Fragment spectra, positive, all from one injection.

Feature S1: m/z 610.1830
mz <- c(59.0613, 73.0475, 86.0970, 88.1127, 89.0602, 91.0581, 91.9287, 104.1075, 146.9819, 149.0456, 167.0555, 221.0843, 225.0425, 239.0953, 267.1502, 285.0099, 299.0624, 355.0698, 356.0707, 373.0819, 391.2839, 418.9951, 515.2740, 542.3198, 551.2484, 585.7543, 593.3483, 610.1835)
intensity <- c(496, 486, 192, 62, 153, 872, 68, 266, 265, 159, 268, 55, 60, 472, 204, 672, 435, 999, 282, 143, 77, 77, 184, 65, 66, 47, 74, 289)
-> Likely siloxane background ion. Confidence 0.95. Elutes at 187 s.

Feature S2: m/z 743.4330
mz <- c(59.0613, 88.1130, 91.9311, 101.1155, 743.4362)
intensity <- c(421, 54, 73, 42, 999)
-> Composition C37H68KO12+; not identified further. This ion alone may not settle the call. Elutes at 188 s.

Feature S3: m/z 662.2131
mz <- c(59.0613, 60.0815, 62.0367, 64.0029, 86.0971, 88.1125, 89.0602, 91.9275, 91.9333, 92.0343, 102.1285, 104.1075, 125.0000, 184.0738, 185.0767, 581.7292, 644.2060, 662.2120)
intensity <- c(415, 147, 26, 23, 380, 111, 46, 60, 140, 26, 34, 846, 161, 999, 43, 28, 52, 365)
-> By mass alone: 104.1075 C5H14NO+, 88.1125 C5H14N+, 86.0971 C5H12N+, 60.0815 C3H10N+, 59.0613 C2H7N2+. Candidate ion formulas, none certain: C37H32N3O9+ (81% of fragment height). Elutes at 192 s.

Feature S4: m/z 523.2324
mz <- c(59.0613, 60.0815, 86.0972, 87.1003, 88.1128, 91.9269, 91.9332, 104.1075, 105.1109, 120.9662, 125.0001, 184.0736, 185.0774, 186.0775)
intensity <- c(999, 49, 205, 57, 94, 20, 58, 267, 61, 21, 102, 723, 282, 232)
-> By mass alone: 104.1075 C5H14NO+, 88.1128 C5H14N+, 86.0972 C5H12N+, 59.0613 C2H7N2+. Elutes at 192 s.

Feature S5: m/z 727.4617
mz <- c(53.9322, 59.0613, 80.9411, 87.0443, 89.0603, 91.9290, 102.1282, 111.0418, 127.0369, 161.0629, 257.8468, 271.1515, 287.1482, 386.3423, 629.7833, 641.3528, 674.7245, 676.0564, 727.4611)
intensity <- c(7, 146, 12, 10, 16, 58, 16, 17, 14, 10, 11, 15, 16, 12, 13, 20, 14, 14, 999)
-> Composition C37H68NaO12+; not identified further. This ion alone may not settle the call. Elutes at 188 s.

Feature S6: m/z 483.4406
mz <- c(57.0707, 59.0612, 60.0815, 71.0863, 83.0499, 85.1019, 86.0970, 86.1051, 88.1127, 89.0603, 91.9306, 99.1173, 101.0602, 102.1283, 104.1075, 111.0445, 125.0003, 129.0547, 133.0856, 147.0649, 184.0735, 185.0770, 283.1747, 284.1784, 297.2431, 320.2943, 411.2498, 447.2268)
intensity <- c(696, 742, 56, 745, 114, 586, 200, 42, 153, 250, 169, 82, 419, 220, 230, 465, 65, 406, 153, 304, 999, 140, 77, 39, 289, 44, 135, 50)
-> By mass alone: 104.1075 C5H14NO+, 102.1283 C6H16N+, 99.1173 C7H15+, 89.0603 C4H9O2+, 88.1127 C5H14N+, 86.0970 C5H12N+, 85.1019 C6H13+, 71.0863 C5H11+, 60.0815 C3H10N+, 59.0612 C2H7N2+, 57.0707 C4H9+. Elutes at 189 s.

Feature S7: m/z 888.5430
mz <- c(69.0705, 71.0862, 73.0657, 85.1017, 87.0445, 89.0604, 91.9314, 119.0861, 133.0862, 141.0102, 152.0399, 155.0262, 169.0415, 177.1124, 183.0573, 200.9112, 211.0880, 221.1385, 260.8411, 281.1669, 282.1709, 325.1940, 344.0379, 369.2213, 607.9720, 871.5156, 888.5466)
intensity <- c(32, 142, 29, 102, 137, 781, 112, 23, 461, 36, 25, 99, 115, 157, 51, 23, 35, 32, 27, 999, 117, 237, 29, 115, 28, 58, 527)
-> By mass alone: 89.0604 C4H9O2+, 87.0445 C4H7O2+, 85.1017 C6H13+, 71.0862 C5H11+. Elutes at 186 s.

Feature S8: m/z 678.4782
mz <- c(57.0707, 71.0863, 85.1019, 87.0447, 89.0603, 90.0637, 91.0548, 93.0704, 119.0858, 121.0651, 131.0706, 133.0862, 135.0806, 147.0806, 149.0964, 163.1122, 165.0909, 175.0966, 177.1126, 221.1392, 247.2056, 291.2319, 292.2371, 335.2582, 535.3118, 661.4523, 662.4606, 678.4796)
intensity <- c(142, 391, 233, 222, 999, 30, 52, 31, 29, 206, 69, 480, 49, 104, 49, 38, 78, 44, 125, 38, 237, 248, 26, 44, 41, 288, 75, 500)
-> [M+NH4]+ of C35H64O11; a weak lead is CC(C)CCCCCCc1ccc(OCCOCCOCCOCCOCCOCCOCCOCCOCCOCCO)cc1 or something close to it. Confidence 0.52. Elutes at 190 s.
Possible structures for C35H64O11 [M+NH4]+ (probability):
CCCCCCCCCc1ccc(OCCOCCOCCOCCOCCOCCOCCOCCOCCOCCO)cc1, p=0.29
CCCCCCC(C)(C)c1ccc(OCCOCCOCCOCCOCCOCCOCCOCCOCCOCCO)cc1, p=0.14
CC(C)C(C)CC(C)(C)c1ccc(OCCOCCOCCOCCOCCOCCOCCOCCOCCOCCO)cc1, p=0.06
CC(C)CCCCCCc1ccc(OCCOCCOCCOCCOCCOCCOCCOCCOCCOCCO)cc1, p=0.03
none of these, p=0.48
Annotated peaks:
57.0707 = C4H9+
71.0863 = C5H11+
85.1019 = C6H13+
87.0447 = C4H7O2+
89.0603 = C4H9O2+
91.0548 = C7H7+
121.0651 = C8H9O+
131.0706 = C6H11O3+
133.0862 = C6H13O3+
135.0806 = C9H11O+
147.0806 = C10H11O+
149.0964 = C10H13O+
165.0909 = C10H13O2+
175.0966 = C8H15O4+
177.1126 = C8H17O4+
247.2056 = C17H27O+
291.2319 = C19H31O2+
335.2582 = C21H35O3+
535.3118 = C26H47O11+
661.4523 = C35H65O11+ (loss of NH3)
678.4796 = precursor

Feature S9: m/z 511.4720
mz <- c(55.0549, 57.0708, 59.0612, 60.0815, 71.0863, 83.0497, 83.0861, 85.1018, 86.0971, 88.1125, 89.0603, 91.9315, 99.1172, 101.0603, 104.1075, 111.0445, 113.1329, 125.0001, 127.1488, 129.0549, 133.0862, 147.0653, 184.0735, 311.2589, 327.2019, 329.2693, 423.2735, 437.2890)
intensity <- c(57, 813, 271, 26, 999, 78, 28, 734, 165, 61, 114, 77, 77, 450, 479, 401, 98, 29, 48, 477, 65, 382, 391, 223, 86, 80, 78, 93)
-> By mass alone: 113.1329 C8H17+, 104.1075 C5H14NO+, 99.1172 C7H15+, 89.0603 C4H9O2+, 88.1125 C5H14N+, 86.0971 C5H12N+, 85.1018 C6H13+, 71.0863 C5H11+, 59.0612 C2H7N2+, 57.0708 C4H9+, 55.0549 C4H7+. Elutes at 189 s.

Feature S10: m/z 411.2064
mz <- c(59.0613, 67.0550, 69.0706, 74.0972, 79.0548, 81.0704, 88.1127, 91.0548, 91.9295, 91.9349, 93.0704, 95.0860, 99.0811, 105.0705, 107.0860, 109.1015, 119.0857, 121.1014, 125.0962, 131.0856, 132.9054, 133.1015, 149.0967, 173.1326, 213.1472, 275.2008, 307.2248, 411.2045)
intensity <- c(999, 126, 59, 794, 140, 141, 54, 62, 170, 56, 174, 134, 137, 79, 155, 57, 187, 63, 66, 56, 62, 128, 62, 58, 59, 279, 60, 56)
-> By mass alone: 133.1015 C10H13+, 131.0856 C10H11+, 121.1014 C9H13+, 119.0857 C9H11+, 109.1015 C8H13+, 107.0860 C8H11+, 105.0705 C8H9+, 95.0860 C7H11+, 93.0704 C7H9+, 91.0548 C7H7+, 88.1127 C5H14N+, 81.0704 C6H9+, 79.0548 C6H7+, 74.0972 C4H12N+, 69.0706 C5H9+, 67.0550 C5H7+, 59.0613 C2H7N2+. Candidate ion formulas, none certain: C27H27N2O2+ (82% of fragment height). Elutes at 187 s.

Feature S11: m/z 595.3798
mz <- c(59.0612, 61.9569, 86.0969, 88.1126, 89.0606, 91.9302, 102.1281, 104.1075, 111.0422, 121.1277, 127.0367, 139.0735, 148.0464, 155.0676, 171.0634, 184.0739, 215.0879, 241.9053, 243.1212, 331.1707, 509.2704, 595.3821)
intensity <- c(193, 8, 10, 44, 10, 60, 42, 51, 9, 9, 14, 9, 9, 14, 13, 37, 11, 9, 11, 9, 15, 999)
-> Ion formula probably C31H56NaO9+. This ion alone may not settle the call. Elutes at 195 s.

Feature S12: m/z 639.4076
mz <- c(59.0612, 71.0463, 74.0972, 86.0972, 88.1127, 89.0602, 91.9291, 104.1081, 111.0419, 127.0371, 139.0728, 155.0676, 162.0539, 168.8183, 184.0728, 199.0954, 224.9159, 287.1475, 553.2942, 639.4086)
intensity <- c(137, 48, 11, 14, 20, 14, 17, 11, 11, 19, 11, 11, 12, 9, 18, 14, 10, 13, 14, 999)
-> By mass alone: 104.1081 C5H14NO+, 89.0602 C4H9O2+, 88.1127 C5H14N+, 86.0972 C5H12N+, 74.0972 C4H12N+, 59.0612 C2H7N2+. Elutes at 192 s.

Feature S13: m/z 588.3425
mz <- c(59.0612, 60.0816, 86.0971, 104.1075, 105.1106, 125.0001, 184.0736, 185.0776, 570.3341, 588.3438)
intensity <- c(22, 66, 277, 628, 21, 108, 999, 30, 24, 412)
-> By mass alone: 104.1075 C5H14NO+, 86.0971 C5H12N+, 60.0816 C3H10N+. Elutes at 190 s.

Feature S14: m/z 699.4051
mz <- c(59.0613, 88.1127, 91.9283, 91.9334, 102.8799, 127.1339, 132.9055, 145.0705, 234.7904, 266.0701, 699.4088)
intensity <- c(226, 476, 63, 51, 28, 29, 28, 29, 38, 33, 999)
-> By mass alone: 88.1127 C5H14N+, 59.0613 C2H7N2+. Elutes at 191 s.

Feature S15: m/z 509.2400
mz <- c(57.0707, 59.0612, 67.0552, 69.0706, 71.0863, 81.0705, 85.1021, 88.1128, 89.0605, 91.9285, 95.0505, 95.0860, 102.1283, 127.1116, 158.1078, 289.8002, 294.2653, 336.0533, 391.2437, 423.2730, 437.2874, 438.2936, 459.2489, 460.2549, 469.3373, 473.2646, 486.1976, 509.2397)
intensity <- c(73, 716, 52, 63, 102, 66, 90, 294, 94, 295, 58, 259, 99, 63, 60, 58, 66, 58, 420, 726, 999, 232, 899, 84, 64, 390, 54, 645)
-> Precursor loses HCl to 473.2646. By mass alone: 102.1283 C6H16N+, 95.0860 C7H11+, 95.0505 C6H7O+, 89.0605 C4H9O2+, 88.1128 C5H14N+, 85.1021 C6H13+, 81.0705 C6H9+, 71.0863 C5H11+, 69.0706 C5H9+, 67.0552 C5H7+, 59.0612 C2H7N2+, 57.0707 C4H9+. Elutes at 191 s.

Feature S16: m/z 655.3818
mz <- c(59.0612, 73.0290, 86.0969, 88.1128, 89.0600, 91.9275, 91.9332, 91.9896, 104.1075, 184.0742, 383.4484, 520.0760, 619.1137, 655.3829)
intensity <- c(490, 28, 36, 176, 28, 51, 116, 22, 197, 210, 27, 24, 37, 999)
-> By mass alone: 104.1075 C5H14NO+, 89.0600 C4H9O2+, 88.1128 C5H14N+, 86.0969 C5H12N+, 73.0290 C3H5O2+, 59.0612 C2H7N2+. Elutes at 193 s.

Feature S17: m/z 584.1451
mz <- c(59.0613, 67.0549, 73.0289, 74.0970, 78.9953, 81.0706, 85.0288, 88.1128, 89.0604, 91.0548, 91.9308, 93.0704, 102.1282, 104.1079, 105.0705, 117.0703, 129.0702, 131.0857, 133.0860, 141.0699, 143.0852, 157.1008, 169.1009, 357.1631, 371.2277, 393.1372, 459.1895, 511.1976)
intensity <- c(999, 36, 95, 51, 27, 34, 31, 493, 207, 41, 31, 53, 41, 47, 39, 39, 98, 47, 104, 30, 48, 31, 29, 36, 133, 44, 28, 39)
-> By mass alone: 129.0702 C10H9+, 93.0704 C7H9+, 89.0604 C4H9O2+, 88.1128 C5H14N+, 74.0970 C4H12N+, 73.0289 C3H5O2+, 59.0613 C2H7N2+. Elutes at 187 s.

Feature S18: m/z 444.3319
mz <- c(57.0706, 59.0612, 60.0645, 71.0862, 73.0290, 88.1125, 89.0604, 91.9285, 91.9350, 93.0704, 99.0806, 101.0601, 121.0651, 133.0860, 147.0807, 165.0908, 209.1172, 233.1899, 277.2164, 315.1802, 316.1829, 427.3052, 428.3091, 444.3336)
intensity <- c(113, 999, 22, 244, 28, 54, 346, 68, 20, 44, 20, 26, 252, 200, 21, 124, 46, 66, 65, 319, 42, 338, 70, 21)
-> Composition C24H46NO6+; not identified further. Confidence 1.00. Elutes at 186 s.
Annotated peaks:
57.0706 = C4H9+
71.0862 = C5H11+
93.0704 = C7H9+
121.0651 = C8H9O+
165.0908 = C10H13O2+
209.1172 = C12H17O3+
233.1899 = C16H25O+
315.1802 = C16H27O6+
427.3052 = C24H43O6+ (loss of NH3)
444.3336 = precursor

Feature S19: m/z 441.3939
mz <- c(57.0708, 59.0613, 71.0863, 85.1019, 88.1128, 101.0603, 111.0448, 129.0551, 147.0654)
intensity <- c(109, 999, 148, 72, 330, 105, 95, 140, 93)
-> Likely formula C27H52O4 ([M+H]+, ion C27H53O4+). Some main peaks are unassigned, so the spectrum may be mixed. Elutes at 190 s.

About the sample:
Source: Homo sapiens
Mass spectrometer: Q-Exactive
Preparation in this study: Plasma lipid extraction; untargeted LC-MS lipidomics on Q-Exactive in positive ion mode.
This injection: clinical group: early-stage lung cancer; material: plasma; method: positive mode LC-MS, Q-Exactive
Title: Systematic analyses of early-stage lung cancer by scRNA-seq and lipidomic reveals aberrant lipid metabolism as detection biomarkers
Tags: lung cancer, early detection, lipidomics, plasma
